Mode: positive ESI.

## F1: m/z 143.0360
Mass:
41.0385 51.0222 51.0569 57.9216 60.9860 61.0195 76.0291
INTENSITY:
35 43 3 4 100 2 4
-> Small ions: 51.0222 C4H3+, 41.0385 C3H5+. RT 7.4 min.

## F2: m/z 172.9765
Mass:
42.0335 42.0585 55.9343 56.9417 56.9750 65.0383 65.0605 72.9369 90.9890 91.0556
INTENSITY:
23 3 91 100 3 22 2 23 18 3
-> Reads as inorganic or metal-containing ion. Confidence 0.80. RT 7.4 min.

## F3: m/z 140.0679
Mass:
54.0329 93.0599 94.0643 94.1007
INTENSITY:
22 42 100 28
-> Ion formula probably C5H11NNaO2+. This scan alone may not settle the call. RT 7.5 min.

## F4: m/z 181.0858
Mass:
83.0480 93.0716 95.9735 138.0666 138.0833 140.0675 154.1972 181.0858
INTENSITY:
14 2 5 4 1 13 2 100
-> The ion is C10H13O3+. This scan alone may not settle the call. RT 7.4 min.

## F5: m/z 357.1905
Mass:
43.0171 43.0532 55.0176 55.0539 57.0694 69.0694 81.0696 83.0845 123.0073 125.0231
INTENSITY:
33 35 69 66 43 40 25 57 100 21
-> C18H29O7+; most likely C18H28O7 as [M+H]+. No structure assigned. Confidence 0.81. RT 7.5 min.
Peaks: 43.0171 C2H3O+ | 43.0532 C3H7+ | 55.0176 C3H3O+ | 55.0539 C4H7+ | 57.0694 C4H9+ | 69.0694 C5H9+ | 81.0696 C6H9+ | 83.0845 C6H11+ | 125.0231 C6H5O3+

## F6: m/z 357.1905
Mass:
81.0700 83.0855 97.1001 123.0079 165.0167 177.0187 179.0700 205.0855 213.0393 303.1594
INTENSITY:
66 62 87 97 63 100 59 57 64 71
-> Ion formula probably C18H29O7+. This scan alone may not settle the call. Confidence 0.75. RT 7.4 min.
Peaks: 81.0700 C6H9+ | 83.0855 C6H11+ | 97.1001 C7H13+ | 177.0187 C9H5O4+ | 179.0700 C10H11O3+ | 213.0393 C9H9O6+ | 303.1594 C18H23O4+

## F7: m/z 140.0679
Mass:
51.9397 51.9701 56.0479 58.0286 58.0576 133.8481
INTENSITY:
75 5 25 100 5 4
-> Ion formula probably C5H11NNaO2+. This scan alone may not settle the call. Confidence 0.69. RT 7.6 min.
Peaks: 58.0286 C2H4NO+

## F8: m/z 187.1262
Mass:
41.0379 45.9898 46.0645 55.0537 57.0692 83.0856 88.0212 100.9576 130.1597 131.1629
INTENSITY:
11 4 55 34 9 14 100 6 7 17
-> [M+H]+ of C9H18N2S, probably 3-cyclohexyl-1,1-dimethylthiourea, CN(C)C(=S)NC1CCCCC1. Confidence 0.77. RT 7.6 min.
Possible structures for C9H18N2S [M+H]+ (probability): 3-cyclohexyl-1,1-dimethylthiourea, CN(C)C(=S)NC1CCCCC1 0.77 | other 0.23
Peaks: 41.0379 C3H5+ | 46.0645 C2H8N+ | 55.0537 C4H7+ | 57.0692 C4H9+ | 83.0856 C6H11+ (piece *C1CCCCC1) | 88.0212 C3H6NS+

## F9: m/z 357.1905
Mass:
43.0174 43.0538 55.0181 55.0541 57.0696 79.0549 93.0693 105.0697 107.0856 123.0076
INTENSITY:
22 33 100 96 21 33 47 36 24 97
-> Ion formula probably C18H29O7+. This scan alone may not settle the call. Confidence 0.75. RT 7.5 min.
Peaks: 43.0174 C2H3O+ | 43.0538 C3H7+ | 55.0181 C3H3O+ | 55.0541 C4H7+ | 57.0696 C4H9+ | 79.0549 C6H7+ | 93.0693 C7H9+ | 105.0697 C8H9+ | 107.0856 C8H11+

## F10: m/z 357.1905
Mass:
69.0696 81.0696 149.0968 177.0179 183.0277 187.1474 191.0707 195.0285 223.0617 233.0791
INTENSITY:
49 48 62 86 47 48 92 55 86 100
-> Ion formula probably C18H29O7+. This scan alone may not settle the call. Confidence 0.75. RT 7.5 min.
Peaks: 69.0696 C5H9+ | 81.0696 C6H9+ | 177.0179 C9H5O4+ | 183.0277 C8H7O5+ | 187.1474 C14H19+ | 191.0707 C11H11O3+ | 195.0285 C9H7O5+

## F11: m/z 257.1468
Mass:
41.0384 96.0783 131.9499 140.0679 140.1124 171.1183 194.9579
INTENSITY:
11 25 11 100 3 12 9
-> Ion formula probably C10H22N2NaO4+. Likely class: Carboxylic acids and derivatives. Confidence 0.71. RT 7.4 min.
Peaks: 41.0384 C3H5+ | 96.0783 C4H11NNa+ | 140.0679 C5H11NNaO2+

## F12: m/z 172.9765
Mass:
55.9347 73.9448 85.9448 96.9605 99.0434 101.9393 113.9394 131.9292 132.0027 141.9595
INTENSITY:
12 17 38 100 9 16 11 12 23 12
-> Reads as inorganic or metal-containing ion. Confidence 0.80. RT 7.4 min.

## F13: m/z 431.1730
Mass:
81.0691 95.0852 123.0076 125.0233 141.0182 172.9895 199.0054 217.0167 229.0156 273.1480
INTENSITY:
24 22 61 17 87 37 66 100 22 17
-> Small ions: 141.0182 C6H5O4+, 125.0233 C6H5O3+, 95.0852 C7H11+, 81.0691 C6H9+. Tentative formulas, best first: C20H31O8S+ 0.24. RT 7.7 min.

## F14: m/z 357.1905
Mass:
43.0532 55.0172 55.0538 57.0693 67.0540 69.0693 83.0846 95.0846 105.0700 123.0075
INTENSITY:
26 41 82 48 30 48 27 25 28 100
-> C18H29O7+; most likely C18H28O7 as [M+H]+. No structure assigned. Confidence 0.80. RT 7.4 min.
Peaks: 43.0532 C3H7+ | 55.0172 C3H3O+ | 55.0538 C4H7+ | 57.0693 C4H9+ | 67.0540 C5H7+ | 69.0693 C5H9+ | 83.0846 C6H11+ | 95.0846 C7H11+ | 105.0700 C8H9+

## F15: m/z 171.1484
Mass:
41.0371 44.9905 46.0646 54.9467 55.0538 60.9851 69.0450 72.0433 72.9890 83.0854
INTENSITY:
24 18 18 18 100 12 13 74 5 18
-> [M+H]+ of C9H18N2O, probably 3-Cyclohexyl-1,1-dimethylurea, CN(C)C(=O)NC1CCCCC1. Likely class: Organic carbonic acids and derivatives. This scan alone may not settle the call. Confidence 0.86. RT 7.5 min.
Possible structures for C9H18N2O [M+H]+ (probability): 3-Cyclohexyl-1,1-dimethylurea, CN(C)C(=O)NC1CCCCC1 0.86 | other 0.14
Peaks: 46.0646 C2H8N+ | 55.0538 C4H7+ | 69.0450 C3H5N2+ | 72.0433 C3H6NO+ | 83.0854 C6H11+ (piece *C1CCCCC1)

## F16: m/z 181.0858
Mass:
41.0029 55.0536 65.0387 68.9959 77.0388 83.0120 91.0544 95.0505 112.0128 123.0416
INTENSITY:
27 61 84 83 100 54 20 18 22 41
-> C10H13O3+; most likely C10H12O3 as [M+H]+. No structure assigned. Confidence 0.88. RT 7.4 min.
Possible structures for C10H12O3 [M+H]+ (probability): Anisyl acetate, COc1ccc(COC(C)=O)cc1 0.13 | other 0.87
Peaks: 41.0029 C2HO+ | 55.0536 C4H7+ | 65.0387 C5H5+ | 77.0388 C6H5+ | 83.0120 C4H3O2+ | 91.0544 C7H7+

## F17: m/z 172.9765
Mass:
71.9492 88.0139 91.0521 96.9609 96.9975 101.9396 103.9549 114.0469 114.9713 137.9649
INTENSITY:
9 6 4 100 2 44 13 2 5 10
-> Likely iron adduct ion: FeC4H7NO3+. Confidence 0.91. RT 7.4 min.

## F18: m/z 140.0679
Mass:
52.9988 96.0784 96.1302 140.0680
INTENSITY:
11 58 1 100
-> C5H11NNaO2+; most likely C5H11NO2 as [M+Na]+. No structure assigned. Confidence 0.77. RT 7.4 min.
Possible structures for C5H11NO2 [M+Na]+ (probability): Amyl nitrite, CC(C)CCON=O 0.14 | VALINE, CC(C)C(N)C(=O)O 0.05 | Isovaline, CCC(C)(N)C(=O)O 0.03 | other 0.78
Peaks: 52.9988 CH2NaO+ | 96.0784 C4H11NNa+ | 140.0680 C5H11NNaO2+ (precursor)

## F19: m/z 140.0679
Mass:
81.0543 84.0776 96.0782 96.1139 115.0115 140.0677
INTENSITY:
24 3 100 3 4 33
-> C5H11NNaO2+; most likely C5H11NO2 as [M+Na]+. No structure assigned. Confidence 0.73. RT 7.5 min.
Peaks: 96.0782 C4H11NNa+ | 140.0677 C5H11NNaO2+ (precursor)

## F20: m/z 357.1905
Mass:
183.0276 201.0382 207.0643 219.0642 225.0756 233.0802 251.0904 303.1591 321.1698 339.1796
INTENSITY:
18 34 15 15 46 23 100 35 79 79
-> Ion formula probably C18H29O7+. Confidence 0.76. RT 7.4 min.
Peaks: 183.0276 C8H7O5+ | 201.0382 C8H9O6+ | 225.0756 C11H13O5+ | 303.1591 C18H23O4+ | 321.1698 C18H25O5+ | 339.1796 C18H27O6+

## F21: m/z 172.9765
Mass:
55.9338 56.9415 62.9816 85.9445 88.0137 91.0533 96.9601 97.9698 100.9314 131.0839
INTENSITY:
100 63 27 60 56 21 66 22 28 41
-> Reads as inorganic or metal-containing ion. Confidence 0.80. RT 7.4 min.

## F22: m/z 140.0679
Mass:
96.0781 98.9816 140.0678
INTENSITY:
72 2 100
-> Ion formula probably C5H11NNaO2+. Confidence 0.73. RT 7.5 min.
Peaks: 96.0781 C4H11NNa+ | 140.0678 C5H11NNaO2+ (precursor)

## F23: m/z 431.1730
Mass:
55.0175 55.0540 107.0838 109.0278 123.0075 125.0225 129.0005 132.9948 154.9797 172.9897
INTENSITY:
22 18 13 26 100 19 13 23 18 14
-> Small ions: 55.0540 C4H7+, 55.0175 C3H3O+. Tentative formulas, best first: C20H31O8S+ 0.16. RT 7.7 min.

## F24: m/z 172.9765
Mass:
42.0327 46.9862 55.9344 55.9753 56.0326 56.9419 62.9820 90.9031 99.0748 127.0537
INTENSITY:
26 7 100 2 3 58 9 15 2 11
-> Reads as inorganic or metal-containing ion. Confidence 0.80. RT 7.4 min.

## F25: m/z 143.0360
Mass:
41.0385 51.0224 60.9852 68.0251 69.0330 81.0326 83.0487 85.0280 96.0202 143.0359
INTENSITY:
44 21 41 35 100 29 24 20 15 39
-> Small ions: 51.0224 C4H3+, 41.0385 C3H5+. RT 7.4 min.

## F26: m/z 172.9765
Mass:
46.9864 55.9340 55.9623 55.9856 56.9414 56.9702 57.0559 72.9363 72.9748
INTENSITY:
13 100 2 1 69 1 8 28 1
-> Reads as inorganic or metal-containing ion. Confidence 0.80. RT 7.5 min.

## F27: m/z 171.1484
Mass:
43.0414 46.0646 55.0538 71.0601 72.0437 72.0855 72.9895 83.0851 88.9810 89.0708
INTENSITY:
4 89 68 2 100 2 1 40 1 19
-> [M+H]+ of C9H18N2O, probably 3-Cyclohexyl-1,1-dimethylurea, CN(C)C(=O)NC1CCCCC1. Likely class: Organic carbonic acids and derivatives. Confidence 0.74. RT 7.7 min.
Possible structures for C9H18N2O [M+H]+ (probability): 3-Cyclohexyl-1,1-dimethylurea, CN(C)C(=O)NC1CCCCC1 0.74 | other 0.26
Peaks: 46.0646 C2H8N+ | 55.0538 C4H7+ | 72.0437 C3H6NO+ | 83.0851 C6H11+ (piece *C1CCCCC1) | 89.0708 C3H9N2O+

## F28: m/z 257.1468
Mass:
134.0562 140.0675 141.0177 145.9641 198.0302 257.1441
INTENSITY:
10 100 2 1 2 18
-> Ion formula probably C10H22N2NaO4+. Confidence 0.68. RT 7.4 min.
Peaks: 140.0675 C5H11NNaO2+ | 257.1441 C10H22N2NaO4+ (precursor)

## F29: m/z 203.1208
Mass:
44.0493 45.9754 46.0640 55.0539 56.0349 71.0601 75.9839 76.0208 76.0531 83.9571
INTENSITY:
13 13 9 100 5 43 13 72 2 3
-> Ion formula probably C9H19N2OS+. Confidence 0.58. RT 7.6 min.
Peaks: 44.0493 C2H6N+ | 55.0539 C4H7+ | 71.0601 C3H7N2+ | 76.0208 C2H6NS+

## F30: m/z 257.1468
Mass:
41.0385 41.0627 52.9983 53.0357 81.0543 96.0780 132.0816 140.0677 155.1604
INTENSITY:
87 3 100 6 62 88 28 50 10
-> The ion is C10H22N2NaO4+. Confidence 0.94. RT 7.4 min.
Peaks: 41.0385 C3H5+ | 96.0780 C4H11NNa+ | 140.0677 C5H11NNaO2+

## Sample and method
Source: Aspergillus section Flavi
Mass spectrometer: Agilent Quadrupole Time-of-Flight LC/MS
Medium: Czapek yeast agar (CYA)
Material: agar culture plugs
Extract: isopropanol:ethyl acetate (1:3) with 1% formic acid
Time: 7 days
Title: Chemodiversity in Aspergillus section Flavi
